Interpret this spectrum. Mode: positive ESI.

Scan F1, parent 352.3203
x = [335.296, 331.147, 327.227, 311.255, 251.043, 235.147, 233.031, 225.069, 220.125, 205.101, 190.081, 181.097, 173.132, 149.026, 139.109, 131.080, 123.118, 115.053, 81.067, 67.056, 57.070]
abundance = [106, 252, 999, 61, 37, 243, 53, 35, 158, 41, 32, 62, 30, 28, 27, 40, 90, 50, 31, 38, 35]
Ion formula C22H42NO2+; adduct and structure open. This scan alone may not settle the call. Much of the strong signal is not assigned to this ion. Retention 146 s.

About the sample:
Sample origin: Homo sapiens
Material: plasma
Dataset: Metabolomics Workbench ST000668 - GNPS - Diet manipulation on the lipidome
